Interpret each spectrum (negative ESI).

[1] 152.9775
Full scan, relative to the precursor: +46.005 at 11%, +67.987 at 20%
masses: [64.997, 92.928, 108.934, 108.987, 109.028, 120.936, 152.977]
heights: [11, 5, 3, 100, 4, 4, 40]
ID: Reads as inorganic or metal-containing ion. Retention time: 6 s. Energy setting: 21.5.

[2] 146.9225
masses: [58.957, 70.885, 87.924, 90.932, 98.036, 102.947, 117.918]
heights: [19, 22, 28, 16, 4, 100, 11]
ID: Reads as inorganic or metal-containing ion. The spectrum may be mixed. Retention time: 7 s. Energy setting: 21.5.

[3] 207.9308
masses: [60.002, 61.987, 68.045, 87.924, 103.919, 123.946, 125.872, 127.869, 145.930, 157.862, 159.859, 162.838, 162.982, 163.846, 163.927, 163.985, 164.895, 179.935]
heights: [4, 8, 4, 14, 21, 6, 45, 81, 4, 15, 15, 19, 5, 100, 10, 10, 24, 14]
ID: Reads as inorganic or metal-containing ion. The spectrum may be mixed. Retention time: 7 s. Energy setting: 21.5.

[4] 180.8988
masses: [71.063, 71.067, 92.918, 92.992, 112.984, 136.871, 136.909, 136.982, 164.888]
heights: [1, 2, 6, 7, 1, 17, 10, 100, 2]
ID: Reads as inorganic or metal-containing ion. The spectrum may be mixed. Retention time: 7 s. Energy setting: 21.5.

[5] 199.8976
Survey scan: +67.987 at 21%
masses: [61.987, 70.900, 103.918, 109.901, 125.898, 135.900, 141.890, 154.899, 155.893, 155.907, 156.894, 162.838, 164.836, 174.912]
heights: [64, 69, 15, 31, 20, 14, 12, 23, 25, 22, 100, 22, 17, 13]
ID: Reads as inorganic or metal-containing ion. Retention time: 7 s. Energy setting: 21.5.

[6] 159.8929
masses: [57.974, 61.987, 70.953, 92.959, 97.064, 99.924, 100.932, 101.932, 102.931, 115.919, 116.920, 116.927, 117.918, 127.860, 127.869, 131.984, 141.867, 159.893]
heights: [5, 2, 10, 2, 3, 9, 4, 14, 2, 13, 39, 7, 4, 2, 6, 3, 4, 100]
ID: Reads as inorganic or metal-containing ion. The spectrum may be mixed. Retention time: 7 s. Energy setting: 21.5.

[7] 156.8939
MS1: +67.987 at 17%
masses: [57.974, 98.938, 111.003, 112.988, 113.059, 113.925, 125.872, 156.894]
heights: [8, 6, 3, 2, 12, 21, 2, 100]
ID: Reads as inorganic or metal-containing ion. Retention time: 7 s. Energy setting: 21.5.

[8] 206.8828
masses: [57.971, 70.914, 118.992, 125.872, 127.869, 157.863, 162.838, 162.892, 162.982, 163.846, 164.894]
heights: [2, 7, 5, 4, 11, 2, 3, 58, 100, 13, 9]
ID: Reads as inorganic or metal-containing ion. The spectrum may be mixed. Retention time: 8 s. Energy setting: 21.5.

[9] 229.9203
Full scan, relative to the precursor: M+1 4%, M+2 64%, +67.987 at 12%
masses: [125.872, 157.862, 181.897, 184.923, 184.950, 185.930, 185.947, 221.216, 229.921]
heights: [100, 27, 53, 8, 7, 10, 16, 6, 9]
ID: Reads as inorganic or metal-containing ion. Retention time: 8 s. Energy setting: 21.5.

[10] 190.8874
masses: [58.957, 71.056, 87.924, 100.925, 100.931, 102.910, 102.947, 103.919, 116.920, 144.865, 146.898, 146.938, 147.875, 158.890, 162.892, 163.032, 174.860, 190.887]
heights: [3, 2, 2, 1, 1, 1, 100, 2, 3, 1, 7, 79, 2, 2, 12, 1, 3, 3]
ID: Reads as inorganic or metal-containing ion. The spectrum may be mixed. Retention time: 8 s. Energy setting: 21.5.

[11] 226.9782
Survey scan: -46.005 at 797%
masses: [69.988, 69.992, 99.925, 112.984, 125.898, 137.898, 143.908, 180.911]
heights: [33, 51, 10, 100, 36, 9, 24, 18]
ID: Reads as inorganic or metal-containing ion. This scan alone may not settle the call. Retention time: 9 s. Energy setting: 21.5.

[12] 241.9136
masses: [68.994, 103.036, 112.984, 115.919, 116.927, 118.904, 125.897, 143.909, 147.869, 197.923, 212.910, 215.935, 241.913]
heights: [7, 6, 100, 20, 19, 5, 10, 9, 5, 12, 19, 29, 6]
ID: Reads as inorganic or metal-containing ion. Retention time: 9 s. Energy setting: 21.5.

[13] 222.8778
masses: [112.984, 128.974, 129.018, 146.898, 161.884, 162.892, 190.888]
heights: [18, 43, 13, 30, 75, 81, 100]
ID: Reads as inorganic or metal-containing ion. Retention time: 9 s. Energy setting: 21.5.

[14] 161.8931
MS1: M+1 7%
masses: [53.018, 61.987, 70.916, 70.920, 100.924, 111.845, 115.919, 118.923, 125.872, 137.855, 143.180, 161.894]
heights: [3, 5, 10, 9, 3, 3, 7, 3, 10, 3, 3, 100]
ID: Reads as inorganic or metal-containing ion. Retention time: 9 s. Energy setting: 21.5.

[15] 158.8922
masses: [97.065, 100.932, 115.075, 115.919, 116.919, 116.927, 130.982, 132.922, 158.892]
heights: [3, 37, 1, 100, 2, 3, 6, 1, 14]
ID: Reads as inorganic or metal-containing ion. The spectrum may be mixed. Retention time: 9 s. Energy setting: 21.5.

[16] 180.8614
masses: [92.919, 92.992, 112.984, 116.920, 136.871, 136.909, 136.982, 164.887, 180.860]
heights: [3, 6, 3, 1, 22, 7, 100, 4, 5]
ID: Reads as inorganic or metal-containing ion. The spectrum may be mixed. Retention time: 10 s. Energy setting: 21.5.

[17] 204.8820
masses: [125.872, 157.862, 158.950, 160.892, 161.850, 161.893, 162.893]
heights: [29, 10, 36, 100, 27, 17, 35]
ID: Reads as inorganic or metal-containing ion. The spectrum may be mixed. Retention time: 10 s. Energy setting: 21.5.

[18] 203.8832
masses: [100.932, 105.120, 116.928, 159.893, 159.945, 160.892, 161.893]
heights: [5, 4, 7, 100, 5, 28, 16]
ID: Reads as inorganic or metal-containing ion. The spectrum may be mixed. Retention time: 10 s. Energy setting: 21.5.

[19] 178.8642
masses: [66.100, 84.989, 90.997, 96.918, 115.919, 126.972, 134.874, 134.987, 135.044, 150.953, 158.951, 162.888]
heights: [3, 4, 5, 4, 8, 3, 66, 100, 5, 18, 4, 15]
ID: Reads as inorganic or metal-containing ion. The spectrum may be mixed. Retention time: 10 s. Energy setting: 21.5.

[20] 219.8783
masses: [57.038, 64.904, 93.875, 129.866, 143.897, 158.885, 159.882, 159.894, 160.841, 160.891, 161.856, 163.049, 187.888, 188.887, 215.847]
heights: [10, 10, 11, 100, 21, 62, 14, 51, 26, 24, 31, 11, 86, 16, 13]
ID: Reads as inorganic or metal-containing ion. Retention time: 10 s. Energy setting: 21.5.

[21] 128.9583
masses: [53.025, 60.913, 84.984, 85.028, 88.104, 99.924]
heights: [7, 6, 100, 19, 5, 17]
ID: Reads as inorganic or metal-containing ion. The spectrum may be mixed. Retention time: 11 s. Energy setting: 21.5.

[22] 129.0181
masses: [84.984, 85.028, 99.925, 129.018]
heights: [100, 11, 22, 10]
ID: Reads as inorganic or metal-containing ion. This scan alone may not settle the call. The spectrum may be mixed. Retention time: 11 s. Energy setting: 21.5.

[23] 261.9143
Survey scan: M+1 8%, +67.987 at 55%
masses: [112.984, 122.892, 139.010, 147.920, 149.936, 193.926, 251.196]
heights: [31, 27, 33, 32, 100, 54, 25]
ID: Reads as inorganic or metal-containing ion. This scan alone may not settle the call. Retention time: 11 s. Energy setting: 21.5.

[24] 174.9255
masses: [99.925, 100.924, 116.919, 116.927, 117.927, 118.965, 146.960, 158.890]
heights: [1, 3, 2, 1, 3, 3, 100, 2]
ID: Reads as inorganic or metal-containing ion. The spectrum may be mixed. Retention time: 12 s. Energy setting: 21.5.

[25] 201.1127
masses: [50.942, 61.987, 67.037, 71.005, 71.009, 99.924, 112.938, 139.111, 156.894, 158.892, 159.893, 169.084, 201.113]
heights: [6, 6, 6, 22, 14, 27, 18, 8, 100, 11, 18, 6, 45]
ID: Reads as inorganic or metal-containing ion. This scan alone may not settle the call. The spectrum may be mixed. Retention time: 12 s. Energy setting: 21.5.

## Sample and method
Sample origin: Solanum lycopersicum
Instrument: Thermo Q Exactive Plus Orbitrap
Run details: material: roots; extract: isopropanol/chloroform/methanol lipid extraction; treatment: control (no waterlogging); strain: Moneymaker; method: C30 reversed phase, negative mode; chromatography: Reversed phase; Thermo Accucore C30 (150 x 2.1mm,2.6um)
Project: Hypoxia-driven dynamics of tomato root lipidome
